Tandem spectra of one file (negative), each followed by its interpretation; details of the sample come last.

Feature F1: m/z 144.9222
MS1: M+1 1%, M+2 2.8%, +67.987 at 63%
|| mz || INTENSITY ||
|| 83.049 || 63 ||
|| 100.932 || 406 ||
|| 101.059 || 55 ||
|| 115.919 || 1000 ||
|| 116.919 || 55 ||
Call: Likely inorganic or metal-containing ion. tR 2170 s. CE 21.5.

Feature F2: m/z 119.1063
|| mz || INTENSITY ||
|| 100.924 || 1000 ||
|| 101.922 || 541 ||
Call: Likely inorganic or metal-containing ion. This scan alone may not settle the call. The spectrum may be mixed. tR 2169 s. CE 21.5.

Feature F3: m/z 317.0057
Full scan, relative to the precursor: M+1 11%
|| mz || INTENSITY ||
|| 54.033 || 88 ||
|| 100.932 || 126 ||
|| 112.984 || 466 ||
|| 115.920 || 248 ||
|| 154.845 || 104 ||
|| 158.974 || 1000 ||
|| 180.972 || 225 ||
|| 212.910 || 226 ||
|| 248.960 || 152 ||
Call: Likely inorganic or metal-containing ion. tR 2170 s. CE 21.5.

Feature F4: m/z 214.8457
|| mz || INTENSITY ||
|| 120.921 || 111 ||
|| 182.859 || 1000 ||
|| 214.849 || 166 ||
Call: Likely inorganic or metal-containing ion. This scan alone may not settle the call. The spectrum may be mixed. tR 2168 s. CE 21.5.

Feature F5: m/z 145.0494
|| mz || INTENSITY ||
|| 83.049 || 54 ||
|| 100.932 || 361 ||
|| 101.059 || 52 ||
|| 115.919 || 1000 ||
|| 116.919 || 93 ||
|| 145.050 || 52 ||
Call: Likely inorganic or metal-containing ion. The spectrum may be mixed. tR 2169 s. CE 21.5.

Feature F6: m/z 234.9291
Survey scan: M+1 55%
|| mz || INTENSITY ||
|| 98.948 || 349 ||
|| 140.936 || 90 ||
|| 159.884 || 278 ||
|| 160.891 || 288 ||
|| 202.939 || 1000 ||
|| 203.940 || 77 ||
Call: Likely inorganic or metal-containing ion. tR 2168 s. CE 21.5.

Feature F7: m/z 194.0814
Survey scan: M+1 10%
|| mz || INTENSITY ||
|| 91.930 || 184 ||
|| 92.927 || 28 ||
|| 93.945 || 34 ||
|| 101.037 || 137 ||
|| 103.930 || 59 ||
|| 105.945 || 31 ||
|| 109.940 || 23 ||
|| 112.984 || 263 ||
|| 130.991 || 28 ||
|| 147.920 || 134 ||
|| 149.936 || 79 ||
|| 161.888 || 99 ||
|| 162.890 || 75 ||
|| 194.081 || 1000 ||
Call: Likely inorganic or metal-containing ion. This scan alone may not settle the call. tR 2170 s. CE 21.5.

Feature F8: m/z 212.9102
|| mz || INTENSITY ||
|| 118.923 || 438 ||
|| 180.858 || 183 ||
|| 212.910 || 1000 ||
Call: Likely inorganic or metal-containing ion. tR 2168 s. CE 21.5.

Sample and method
Organism: Solanum lycopersicum
Mass spectrometer: Thermo Q Exactive Plus Orbitrap
Sample: material: roots; strain: Moneymaker; treatment: hypoxia (48 h waterlogging); extract: isopropanol/chloroform/methanol lipid extraction; method: C30 reversed phase, negative mode; chromatography: Reversed phase; Thermo Accucore C30 (150 x 2.1mm,2.6um)
Title: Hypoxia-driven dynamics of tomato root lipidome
